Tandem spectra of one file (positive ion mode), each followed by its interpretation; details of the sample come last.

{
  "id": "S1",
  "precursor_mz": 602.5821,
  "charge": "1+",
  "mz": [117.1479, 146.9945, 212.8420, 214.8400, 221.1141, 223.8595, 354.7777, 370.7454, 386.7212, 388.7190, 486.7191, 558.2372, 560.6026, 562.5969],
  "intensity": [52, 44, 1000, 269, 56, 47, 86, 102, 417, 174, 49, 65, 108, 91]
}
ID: Reads as inorganic or metal-containing ion. Elutes at 1.6 min.

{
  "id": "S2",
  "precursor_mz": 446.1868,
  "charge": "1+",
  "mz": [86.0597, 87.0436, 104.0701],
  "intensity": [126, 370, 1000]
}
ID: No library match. Formula candidates: C16H32NO13+ (86% of fragment height); C29H24N3O2+ (86% of fragment height). Low-mass fragments fit 104.0701 C4H10NO2+, 87.0436 C4H7O2+, 86.0597 C4H8NO+. Elutes at 1.8 min.

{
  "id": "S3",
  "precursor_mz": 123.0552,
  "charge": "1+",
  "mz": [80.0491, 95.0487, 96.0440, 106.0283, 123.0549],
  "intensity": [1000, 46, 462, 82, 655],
  "annotation": ["C5H6N+ loss of HNCO", "", "C5H6NO+ loss of HCN", "C6H4NO+ loss of NH3", "precursor"]
}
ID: [M+H]+ of C6H6N2O, probably Nicotinamide, NC(=O)c1cccnc1. Class: Pyridines and derivatives. Elutes at 1.8 min.
Possible structures for C6H6N2O [M+H]+ (probability): Nicotinamide, NC(=O)c1cccnc1: 88%; not listed: 12%

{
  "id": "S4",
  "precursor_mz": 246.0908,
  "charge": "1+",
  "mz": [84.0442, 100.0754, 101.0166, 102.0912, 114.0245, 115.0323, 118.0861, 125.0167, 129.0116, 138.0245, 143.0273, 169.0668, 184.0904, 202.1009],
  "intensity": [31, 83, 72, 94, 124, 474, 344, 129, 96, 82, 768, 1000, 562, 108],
  "annotation": ["", "C5H10NO+ loss of C4H6N2O2S", "C3H5N2S+ loss of C6H11NO3", "C5H12NO+ loss of C4H4N2O2S", "", "C4H7N2S+ loss of C5H9NO3", "C5H12NO2+ loss of C4H4N2OS", "C5H5N2S+ loss of C4H11NO3", "C4H5N2OS+ loss of C5H11NO2", "", "C5H7N2OS+ loss of C4H9NO2", "", "C8H14N3S+ loss of CH2O3", "C8H16N3OS+ loss of CO2"]
}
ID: Likely formula C9H15N3O3S ([M+H]+, ion C9H16N3O3S+). Class: Carboxylic acids and derivatives. Elutes at 1.8 min.
Possible structures for C9H15N3O3S [M+H]+ (probability): C[N+](C)(C)C(C(=O)[O-])C(O)c1c[nH]c(=S)[nH]1: 53%; not listed: 47%

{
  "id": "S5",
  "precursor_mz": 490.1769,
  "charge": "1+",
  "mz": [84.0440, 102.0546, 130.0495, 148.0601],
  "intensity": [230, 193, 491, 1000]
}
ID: Reads as magnesium adduct ion (MgC17H30N4O11+). Elutes at 1.7 min.

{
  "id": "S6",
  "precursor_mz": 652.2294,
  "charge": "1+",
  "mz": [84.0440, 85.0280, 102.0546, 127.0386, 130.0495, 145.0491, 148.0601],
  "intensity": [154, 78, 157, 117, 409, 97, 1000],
  "annotation": ["C4H6NO+", "C4H5O2+", "C4H8NO2+", "C6H7O3+", "C5H8NO3+", "C6H9O4+", "C5H10NO4+"]
}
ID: Best ion formula, uncertain: C23H42NO20+. Another ion of the same compound would help confirm this. Elutes at 1.7 min.

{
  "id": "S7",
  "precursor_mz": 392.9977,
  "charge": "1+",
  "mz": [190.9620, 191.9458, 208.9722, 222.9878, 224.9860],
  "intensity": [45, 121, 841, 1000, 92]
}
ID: Reads as inorganic or metal-containing ion. Elutes at 1.7 min.

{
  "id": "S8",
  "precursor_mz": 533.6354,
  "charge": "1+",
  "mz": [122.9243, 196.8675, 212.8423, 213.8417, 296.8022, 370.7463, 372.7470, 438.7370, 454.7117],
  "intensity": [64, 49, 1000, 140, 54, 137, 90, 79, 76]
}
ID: Reads as inorganic or metal-containing ion. Elutes at 1.6 min.

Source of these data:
Instrument: Orbitrap Fusion
Method: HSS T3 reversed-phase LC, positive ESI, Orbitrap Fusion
Run type: pooled QC
Dataset: Sorghum Root Metabolomics
